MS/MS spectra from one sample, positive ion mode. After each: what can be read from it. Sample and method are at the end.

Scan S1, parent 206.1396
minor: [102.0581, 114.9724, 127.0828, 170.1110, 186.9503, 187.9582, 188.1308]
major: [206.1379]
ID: Best ion formula, uncertain: C9H20NO4+. A better scan would help confirm this. Elutes at 48 s.

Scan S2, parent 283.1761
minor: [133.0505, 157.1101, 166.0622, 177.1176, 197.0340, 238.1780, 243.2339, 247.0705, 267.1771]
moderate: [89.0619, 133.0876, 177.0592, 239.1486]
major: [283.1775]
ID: Tentatively Hexaethylene glycol, OCCOCCOCCOCCOCCOCCO or a related isomer (C12H26O7, [M+H]+). Elutes at 118 s.

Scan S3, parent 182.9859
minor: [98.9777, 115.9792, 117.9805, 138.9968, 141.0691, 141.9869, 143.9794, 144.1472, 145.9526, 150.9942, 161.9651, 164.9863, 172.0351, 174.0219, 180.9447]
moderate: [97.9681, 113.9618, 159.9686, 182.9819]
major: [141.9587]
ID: Reads as inorganic or metal-containing ion. Elutes at 46 s.

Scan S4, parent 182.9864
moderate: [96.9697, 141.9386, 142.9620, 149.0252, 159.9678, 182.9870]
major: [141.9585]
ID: Reads as inorganic or metal-containing ion. A better scan would help confirm this. Elutes at 119 s.

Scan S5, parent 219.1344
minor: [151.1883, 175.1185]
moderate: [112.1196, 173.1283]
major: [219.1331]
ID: Best ion formula, uncertain: C9H19N2O4+. Elutes at 47 s.
Ranked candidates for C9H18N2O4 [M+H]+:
  CC(C)CC(NC(=O)C(O)CN)C(=O)O 0.28
  something else 0.72
Fragment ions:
  173.1283 C8H17N2O2+ (CH2O2 lost)
  219.1331 precursor

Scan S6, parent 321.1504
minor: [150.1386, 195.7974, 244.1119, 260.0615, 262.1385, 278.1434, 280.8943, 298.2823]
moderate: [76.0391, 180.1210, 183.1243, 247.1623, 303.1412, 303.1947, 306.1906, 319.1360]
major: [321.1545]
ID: Mass differences fit H2O to 303.1412, HNCO to 278.1434. Small ions: 76.0391 C2H6NO2+. Elutes at 117 s.

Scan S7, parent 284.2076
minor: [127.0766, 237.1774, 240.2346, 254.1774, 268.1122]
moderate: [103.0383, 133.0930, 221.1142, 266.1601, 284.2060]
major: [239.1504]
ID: Ion C12H30NO6+, likely [M+NH4]+ of C12H26O6; structure open. A better scan would help confirm this. Elutes at 108 s.
Ranked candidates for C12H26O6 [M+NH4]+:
  3,6,9,12,15-Pentaoxaheptadecan-1-ol, CCOCCOCCOCCOCCOCCO 0.49
  something else 0.51
Fragment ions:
  103.0383 C4H7O3+
  127.0766 C7H11O2+
  239.1504 C10H23O6+ (C2H7N lost)
  284.2060 precursor

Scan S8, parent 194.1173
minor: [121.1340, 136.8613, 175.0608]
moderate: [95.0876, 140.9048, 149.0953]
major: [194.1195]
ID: Best ion formula, uncertain: C11H16NO2+. Elutes at 96 s.

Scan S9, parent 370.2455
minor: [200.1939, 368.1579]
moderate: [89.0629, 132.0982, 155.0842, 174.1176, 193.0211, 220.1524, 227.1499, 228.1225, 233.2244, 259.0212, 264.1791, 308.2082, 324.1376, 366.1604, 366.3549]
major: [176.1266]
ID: Best ion formula, uncertain: C16H36NO8+. A better scan would help confirm this. Elutes at 114 s.

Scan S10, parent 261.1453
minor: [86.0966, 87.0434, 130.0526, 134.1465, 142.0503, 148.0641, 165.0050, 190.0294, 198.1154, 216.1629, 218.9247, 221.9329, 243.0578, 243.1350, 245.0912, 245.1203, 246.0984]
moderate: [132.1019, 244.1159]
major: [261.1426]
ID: Tentatively gamma-Glutamylleucine, CC(C)CC(NC(=O)CCC(N)C(=O)O)C(=O)O or a related isomer (C11H20N2O5, [M+H]+). Elutes at 103 s.
Ranked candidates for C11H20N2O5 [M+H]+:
  gamma-Glu-Ile, CCC(C)C(NC(=O)CCC(N)C(=O)O)C(=O)O 0.30
  gamma-Glutamylleucine, CC(C)CC(NC(=O)CCC(N)C(=O)O)C(=O)O 0.30
  2-[[(4S)-4-amino-4-carboxybutanoyl]amino]hexanoic acid, CCCCC(NC(=O)CCC(N)C(=O)O)C(=O)O 0.07
  something else 0.33
Fragment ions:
  86.0966 C5H12N+
  87.0434 C4H7O2+
  132.1019 C6H14NO2+
  142.0503 C6H8NO3+
  243.1350 C11H19N2O4+ (H2O lost)
  244.1159 C11H18NO5+ (NH3 lost)
  261.1426 precursor

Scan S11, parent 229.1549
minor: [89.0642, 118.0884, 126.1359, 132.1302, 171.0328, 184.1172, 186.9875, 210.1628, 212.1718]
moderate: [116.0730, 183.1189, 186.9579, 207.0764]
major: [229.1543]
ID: Composition C11H21N2O3+; not identified further. A better scan would help confirm this. Elutes at 73 s.

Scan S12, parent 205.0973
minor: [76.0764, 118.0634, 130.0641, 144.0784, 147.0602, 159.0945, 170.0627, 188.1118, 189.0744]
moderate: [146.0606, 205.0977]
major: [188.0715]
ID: [M+H]+ of C11H12N2O2, probably Tryptophan, NC(Cc1c[nH]c2ccccc12)C(=O)O. Class: Indoles and derivatives. Elutes at 81 s.
Ranked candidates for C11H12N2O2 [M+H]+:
  Tryptophan, NC(Cc1c[nH]c2ccccc12)C(=O)O 0.83
  something else 0.17
Fragment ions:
  118.0634 C8H8N+ (piece *c1c[nH]c2ccccc12)
  146.0606 C9H8NO+ (C2H5NO lost)
  188.0715 C11H10NO2+ (NH3 lost)
  205.0977 precursor

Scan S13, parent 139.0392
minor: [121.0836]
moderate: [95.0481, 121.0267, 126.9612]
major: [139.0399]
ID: Ion C7H7O3+, likely [M+H]+ of C7H6O3; structure open. Elutes at 98 s.
Ranked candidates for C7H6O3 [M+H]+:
  8-oxabicyclo[3.2.1]octa-1,4,6-triene-2,4-diol, OC1=c2ccc(o2)=C(O)C1 0.15
  4-oxocyclohexa-1,5-diene-1-carboxylic acid, O=C1C=CC(C(=O)O)=CC1 0.06
  something else 0.79
Fragment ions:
  95.0481 C6H7O+ (CO2 lost)
  121.0267 C7H5O2+ (H2O lost)
  139.0399 precursor

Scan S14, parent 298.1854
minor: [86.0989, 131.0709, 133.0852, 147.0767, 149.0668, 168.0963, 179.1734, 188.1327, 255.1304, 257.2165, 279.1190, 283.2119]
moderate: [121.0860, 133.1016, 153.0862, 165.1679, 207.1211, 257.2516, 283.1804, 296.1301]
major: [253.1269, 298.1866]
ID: Mass differences fit C2H7N to 253.1269, C3H9NO2 to 207.1211. Elutes at 112 s.

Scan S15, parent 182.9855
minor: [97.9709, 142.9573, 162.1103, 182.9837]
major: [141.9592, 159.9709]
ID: Reads as inorganic or metal-containing ion. A better scan would help confirm this. Elutes at 82 s.

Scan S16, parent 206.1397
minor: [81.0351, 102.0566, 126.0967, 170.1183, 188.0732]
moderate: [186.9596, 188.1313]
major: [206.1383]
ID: Best ion formula, uncertain: C9H20NO4+. A better scan would help confirm this. Elutes at 107 s.

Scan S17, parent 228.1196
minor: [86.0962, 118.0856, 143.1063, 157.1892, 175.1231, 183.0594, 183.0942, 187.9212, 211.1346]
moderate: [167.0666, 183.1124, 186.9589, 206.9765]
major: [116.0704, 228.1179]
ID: Composition C9H19NNaO4+; not identified further. Another ion of the same compound would help confirm this. Elutes at 80 s.

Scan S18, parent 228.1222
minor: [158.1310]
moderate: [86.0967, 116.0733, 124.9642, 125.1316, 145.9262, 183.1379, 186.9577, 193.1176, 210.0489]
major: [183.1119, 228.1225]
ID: Composition C9H19NNaO4+; not identified further. Another ion of the same compound would help confirm this. Elutes at 81 s.

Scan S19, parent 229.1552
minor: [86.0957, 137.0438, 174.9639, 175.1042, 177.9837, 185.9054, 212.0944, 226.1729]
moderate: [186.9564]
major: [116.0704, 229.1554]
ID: Ion C11H21N2O3+, likely [M+H]+ of C11H20N2O3; structure open. A better scan would help confirm this. Elutes at 100 s.
Ranked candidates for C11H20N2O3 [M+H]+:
  H-Ile-Pro-OH, CCC(C)C(N)C(=O)N1CCCC1C(=O)O 0.06
  Leucylproline, CC(C)CC(N)C(=O)N1CCCC1C(=O)O 0.04
  something else 0.90
Fragment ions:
  86.0957 C5H12N+
  116.0704 C5H10NO2+
  229.1554 precursor

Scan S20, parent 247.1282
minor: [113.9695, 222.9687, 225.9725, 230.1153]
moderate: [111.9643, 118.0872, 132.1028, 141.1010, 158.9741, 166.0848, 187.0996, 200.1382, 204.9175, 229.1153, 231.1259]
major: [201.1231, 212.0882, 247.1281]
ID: Tentatively aspartylleucine, CC(C)CC(NC(=O)C(N)CC(=O)O)C(=O)O or a related isomer (C10H18N2O5, [M+H]+). A better scan would help confirm this. Elutes at 47 s.
Ranked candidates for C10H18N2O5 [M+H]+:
  aspartylleucine, CC(C)CC(NC(=O)C(N)CC(=O)O)C(=O)O 0.57
  Asp-Ile, CCC(C)C(NC(=O)C(N)CC(=O)O)C(=O)O 0.10
  something else 0.33
Fragment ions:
  118.0872 C5H12NO2+
  132.1028 C6H14NO2+
  141.1010 C7H13N2O+
  166.0848 C9H12NO2+ (CH7NO3 lost)
  201.1231 C9H17N2O3+ (CH2O2 lost)
  229.1153 C10H17N2O4+ (H2O lost)
  247.1281 precursor

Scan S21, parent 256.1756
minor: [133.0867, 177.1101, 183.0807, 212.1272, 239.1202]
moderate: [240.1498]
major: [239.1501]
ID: [M+NH4]+ of C10H22O6, probably pentaethylene glycol, OCCOCCOCCOCCOCCO. Elutes at 109 s.
Ranked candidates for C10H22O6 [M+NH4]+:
  pentaethylene glycol, OCCOCCOCCOCCOCCO 0.87
  something else 0.13
Fragment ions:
  133.0867 C6H13O3+ (piece *CCOCCOCCO)
  177.1101 C8H17O4+ (piece *CCOCCOCCOCCO)
  239.1501 C10H23O6+ (NH3 lost)

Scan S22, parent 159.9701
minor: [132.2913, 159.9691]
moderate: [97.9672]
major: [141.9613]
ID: Best ion formula, uncertain: C4H2NO4S+. A better scan would help confirm this. Elutes at 92 s.

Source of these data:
Species: Homo sapiens
Instrument: maXis
Preparation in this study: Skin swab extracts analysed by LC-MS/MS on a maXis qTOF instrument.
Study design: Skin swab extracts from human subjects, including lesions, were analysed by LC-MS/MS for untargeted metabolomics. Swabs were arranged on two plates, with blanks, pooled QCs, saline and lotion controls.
Material: skin swab extract
Study: skin swabs
Tags: skin swabs, lesions
Accession: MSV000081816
